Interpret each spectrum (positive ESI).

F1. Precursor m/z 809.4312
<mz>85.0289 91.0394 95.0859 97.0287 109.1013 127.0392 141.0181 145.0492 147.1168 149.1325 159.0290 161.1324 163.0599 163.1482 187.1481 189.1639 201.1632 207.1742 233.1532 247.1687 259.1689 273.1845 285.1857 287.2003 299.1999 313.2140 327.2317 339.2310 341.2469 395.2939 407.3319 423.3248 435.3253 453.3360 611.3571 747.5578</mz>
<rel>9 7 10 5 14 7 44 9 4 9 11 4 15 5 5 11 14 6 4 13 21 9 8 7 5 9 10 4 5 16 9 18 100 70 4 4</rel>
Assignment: Likely formula C42H64O15 ([M+H]+, ion C42H65O15+). Confidence 0.81. Retention 6.6 min.
Chance of each structure for C42H64O15 [M+H]+: CC12CC(OC1=O)C1(C)CCC3(C)C(=CCC4C5(C)CCC(OC6OC(C(=O)O)C(O)C(O)C6OC6OC(CO)C(O)C(O)C6O)C(C)(CO)C5CCC43C)C1C2 0.23; none of these 0.77

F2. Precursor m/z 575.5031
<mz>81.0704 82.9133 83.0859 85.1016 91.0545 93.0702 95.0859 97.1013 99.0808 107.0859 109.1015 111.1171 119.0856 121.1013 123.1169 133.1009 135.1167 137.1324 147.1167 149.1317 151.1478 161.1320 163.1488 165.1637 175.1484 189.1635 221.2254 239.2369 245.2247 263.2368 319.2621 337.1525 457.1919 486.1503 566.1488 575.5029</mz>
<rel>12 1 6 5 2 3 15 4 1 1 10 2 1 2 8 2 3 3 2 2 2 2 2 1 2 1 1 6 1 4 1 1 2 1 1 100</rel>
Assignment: Tentative composition C37H67O4+. This scan alone may not settle the call. Confidence 0.80. Retention 6.6 min.

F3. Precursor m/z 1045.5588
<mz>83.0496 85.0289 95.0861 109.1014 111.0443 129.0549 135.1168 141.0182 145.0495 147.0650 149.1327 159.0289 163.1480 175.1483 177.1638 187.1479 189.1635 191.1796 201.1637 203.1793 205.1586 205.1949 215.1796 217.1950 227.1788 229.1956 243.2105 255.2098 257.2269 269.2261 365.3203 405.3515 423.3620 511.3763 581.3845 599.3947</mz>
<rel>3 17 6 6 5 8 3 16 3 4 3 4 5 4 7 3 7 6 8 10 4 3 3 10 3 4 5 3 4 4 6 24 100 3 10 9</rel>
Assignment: Likely formula C52H84O21 ([M+H]+, ion C52H85O21+). Confidence 0.90. Retention 6.7 min.

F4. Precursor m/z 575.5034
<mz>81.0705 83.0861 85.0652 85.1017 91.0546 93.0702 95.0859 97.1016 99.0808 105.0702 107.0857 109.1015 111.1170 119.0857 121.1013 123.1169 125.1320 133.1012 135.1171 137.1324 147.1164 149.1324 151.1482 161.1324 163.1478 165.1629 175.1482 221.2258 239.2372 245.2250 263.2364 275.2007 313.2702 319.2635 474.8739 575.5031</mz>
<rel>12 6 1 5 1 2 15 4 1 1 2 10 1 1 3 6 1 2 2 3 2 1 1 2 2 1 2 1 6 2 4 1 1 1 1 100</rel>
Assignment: Tentative composition C37H67O4+. This scan alone may not settle the call. Confidence 0.77. Retention 6.7 min.

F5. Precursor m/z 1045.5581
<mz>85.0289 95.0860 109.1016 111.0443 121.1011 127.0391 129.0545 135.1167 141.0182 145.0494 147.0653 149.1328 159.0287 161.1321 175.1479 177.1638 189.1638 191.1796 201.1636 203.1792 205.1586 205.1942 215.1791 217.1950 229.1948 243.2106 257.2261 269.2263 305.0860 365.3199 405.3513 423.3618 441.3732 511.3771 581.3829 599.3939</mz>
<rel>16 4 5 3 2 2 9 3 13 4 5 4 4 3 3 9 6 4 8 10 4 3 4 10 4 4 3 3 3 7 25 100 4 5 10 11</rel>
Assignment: Likely formula C52H84O21 ([M+H]+, ion C52H85O21+). Confidence 0.90. Retention 6.7 min.

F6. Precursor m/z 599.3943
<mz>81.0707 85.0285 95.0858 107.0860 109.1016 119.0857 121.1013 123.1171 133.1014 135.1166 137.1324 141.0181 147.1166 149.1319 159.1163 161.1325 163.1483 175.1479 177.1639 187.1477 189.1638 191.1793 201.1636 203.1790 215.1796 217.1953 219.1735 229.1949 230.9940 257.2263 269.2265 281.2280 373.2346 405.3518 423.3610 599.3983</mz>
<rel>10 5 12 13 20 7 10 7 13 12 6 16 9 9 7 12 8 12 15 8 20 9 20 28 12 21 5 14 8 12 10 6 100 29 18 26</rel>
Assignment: Composition C36H55O7+; not identified further. Confidence 0.95. Retention 6.7 min.

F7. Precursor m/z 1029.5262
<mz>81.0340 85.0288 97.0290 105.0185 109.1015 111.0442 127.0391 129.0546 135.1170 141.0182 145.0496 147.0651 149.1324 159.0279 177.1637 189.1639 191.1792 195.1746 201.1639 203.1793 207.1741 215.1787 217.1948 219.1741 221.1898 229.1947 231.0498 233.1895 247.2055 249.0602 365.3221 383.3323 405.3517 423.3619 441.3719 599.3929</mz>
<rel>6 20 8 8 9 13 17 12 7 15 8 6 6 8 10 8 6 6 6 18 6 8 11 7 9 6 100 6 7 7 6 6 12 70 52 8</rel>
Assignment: Likely 3-(4'O-Malonyl)Rha(1-2)Gal(1-2)GluA-Soyasaponenol B( NMR), CC1OC(OC2C(OC3C(OC4CCC5(C)C(CCC6(C)C5CC=C5C7CC(C)(C)CC(O)C7(C)CCC56C)C4(C)CO)OC(C(=O)O)C(O)C3O)OC(CO)C(O)C2O)C(O)C(O)C1OC(=O)CC(=O)O or a close isomer (C51H80O21, [M+H]+). Confidence 0.71. Retention 6.7 min.

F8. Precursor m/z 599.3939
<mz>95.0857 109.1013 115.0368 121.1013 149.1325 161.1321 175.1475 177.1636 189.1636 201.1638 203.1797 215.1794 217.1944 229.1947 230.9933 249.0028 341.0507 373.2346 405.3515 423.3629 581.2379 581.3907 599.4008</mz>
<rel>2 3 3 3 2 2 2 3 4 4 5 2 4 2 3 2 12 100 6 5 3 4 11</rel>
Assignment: Composition C36H55O7+; not identified further. Retention 6.7 min.

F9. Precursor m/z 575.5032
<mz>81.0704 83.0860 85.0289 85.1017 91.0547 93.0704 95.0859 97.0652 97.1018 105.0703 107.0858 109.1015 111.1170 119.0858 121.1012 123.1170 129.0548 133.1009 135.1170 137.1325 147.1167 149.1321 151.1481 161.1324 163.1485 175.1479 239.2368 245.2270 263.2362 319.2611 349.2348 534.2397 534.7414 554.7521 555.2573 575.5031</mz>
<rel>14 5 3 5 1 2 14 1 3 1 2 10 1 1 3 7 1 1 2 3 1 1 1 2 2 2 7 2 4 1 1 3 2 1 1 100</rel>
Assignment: Tentative composition C37H67O4+. Retention 6.7 min.

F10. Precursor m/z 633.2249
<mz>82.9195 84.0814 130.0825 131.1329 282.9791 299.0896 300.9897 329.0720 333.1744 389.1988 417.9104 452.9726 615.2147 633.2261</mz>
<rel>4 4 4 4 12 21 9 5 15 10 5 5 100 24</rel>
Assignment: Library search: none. Formula candidates: C34H37N2O8S+, score 0.11. Mass differences fit H2O to 615.2147. Retention 6.7 min.

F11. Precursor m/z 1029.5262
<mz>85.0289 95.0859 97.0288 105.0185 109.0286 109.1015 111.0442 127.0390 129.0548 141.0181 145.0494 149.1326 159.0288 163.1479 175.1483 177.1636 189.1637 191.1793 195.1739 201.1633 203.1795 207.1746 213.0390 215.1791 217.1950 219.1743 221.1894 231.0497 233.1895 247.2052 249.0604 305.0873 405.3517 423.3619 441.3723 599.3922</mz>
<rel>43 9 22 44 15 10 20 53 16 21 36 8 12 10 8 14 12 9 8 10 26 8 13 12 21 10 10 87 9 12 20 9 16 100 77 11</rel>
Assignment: Likely 3-(4'O-Malonyl)Rha(1-2)Gal(1-2)GluA-Soyasaponenol B( NMR), CC1OC(OC2C(OC3C(OC4CCC5(C)C(CCC6(C)C5CC=C5C7CC(C)(C)CC(O)C7(C)CCC56C)C4(C)CO)OC(C(=O)O)C(O)C3O)OC(CO)C(O)C2O)C(O)C(O)C1OC(=O)CC(=O)O or a close isomer (C51H80O21, [M+H]+). Confidence 0.71. Retention 6.7 min.

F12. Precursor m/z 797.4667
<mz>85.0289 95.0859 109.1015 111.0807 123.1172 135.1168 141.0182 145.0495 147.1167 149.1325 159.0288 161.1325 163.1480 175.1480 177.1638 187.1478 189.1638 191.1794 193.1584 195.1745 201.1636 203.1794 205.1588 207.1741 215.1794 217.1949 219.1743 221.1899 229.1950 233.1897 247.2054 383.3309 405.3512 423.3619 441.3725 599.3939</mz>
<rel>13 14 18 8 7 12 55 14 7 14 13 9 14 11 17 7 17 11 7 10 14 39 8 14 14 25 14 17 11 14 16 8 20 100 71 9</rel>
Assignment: [M+H]+ of C42H68O14; a weak lead is Soyasaponin III, CC1(C)CC(O)C2(C)CCC3(C)C(=CCC4C5(C)CCC(OC6OC(C(=O)O)C(O)C(O)C6OC6OC(CO)C(O)C(O)C6O)C(C)(CO)C5CCC43C)C2C1 or something close to it. Confidence 0.52. Retention 6.7 min.
Chance of each structure for C42H68O14 [M+H]+: Soyasaponin III, CC1(C)CC(O)C2(C)CCC3(C)C(=CCC4C5(C)CCC(OC6OC(C(=O)O)C(O)C(O)C6OC6OC(CO)C(O)C(O)C6O)C(C)(CO)C5CCC43C)C2C1 0.29; none of these 0.71

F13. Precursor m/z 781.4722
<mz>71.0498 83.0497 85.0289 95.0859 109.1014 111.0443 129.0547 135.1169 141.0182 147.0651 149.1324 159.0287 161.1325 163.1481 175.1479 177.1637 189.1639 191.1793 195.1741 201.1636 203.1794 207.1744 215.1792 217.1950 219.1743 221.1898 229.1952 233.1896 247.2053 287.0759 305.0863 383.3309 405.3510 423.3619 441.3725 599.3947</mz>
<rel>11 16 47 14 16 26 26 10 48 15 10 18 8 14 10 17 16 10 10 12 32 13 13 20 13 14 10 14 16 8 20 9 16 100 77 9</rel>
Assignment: Likely formula C42H68O13 ([M+H]+, ion C42H69O13+). Confidence 0.89. Retention 6.7 min.

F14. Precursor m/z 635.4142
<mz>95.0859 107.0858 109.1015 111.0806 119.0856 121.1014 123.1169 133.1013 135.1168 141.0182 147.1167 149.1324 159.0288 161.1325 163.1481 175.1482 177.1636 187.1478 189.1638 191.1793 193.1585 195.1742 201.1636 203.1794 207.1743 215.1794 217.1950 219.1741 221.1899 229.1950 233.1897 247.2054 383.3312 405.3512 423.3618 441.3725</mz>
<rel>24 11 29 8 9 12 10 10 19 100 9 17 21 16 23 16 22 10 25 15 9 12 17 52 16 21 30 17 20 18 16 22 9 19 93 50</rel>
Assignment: Likely formula C36H58O9 ([M+H]+, ion C36H59O9+). Confidence 0.88. Retention 6.7 min.
Chance of each structure for C36H58O9 [M+H]+: soyasapogenol B 3-O-beta-glucuronide, CC1(C)CC(O)C2(C)CCC3(C)C(=CCC4C5(C)CCC(OC6OC(C(=O)O)C(O)C(O)C6O)C(C)(CO)C5CCC43C)C2C1 0.17; none of these 0.83

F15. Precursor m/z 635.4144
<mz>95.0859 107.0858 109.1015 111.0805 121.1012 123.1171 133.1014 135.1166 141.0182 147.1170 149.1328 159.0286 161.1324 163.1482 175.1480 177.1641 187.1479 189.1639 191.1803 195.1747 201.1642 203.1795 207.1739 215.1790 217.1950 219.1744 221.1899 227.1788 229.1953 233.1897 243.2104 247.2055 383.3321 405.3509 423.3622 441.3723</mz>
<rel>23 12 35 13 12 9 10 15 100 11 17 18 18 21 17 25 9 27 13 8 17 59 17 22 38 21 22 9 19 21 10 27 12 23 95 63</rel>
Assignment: Likely formula C36H58O9 ([M+H]+, ion C36H59O9+). Confidence 0.88. Retention 6.8 min.
Chance of each structure for C36H58O9 [M+H]+: soyasapogenol B 3-O-beta-glucuronide, CC1(C)CC(O)C2(C)CCC3(C)C(=CCC4C5(C)CCC(OC6OC(C(=O)O)C(O)C(O)C6O)C(C)(CO)C5CCC43C)C2C1 0.17; none of these 0.83

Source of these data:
Sample origin: Pueraria montana
Acquired on: Orbitrap Fusion
Study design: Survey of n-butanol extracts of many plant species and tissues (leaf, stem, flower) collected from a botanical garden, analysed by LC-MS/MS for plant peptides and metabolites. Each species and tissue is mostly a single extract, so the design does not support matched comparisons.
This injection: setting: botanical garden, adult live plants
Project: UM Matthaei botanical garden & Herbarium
Tags: Plant peptides
Repository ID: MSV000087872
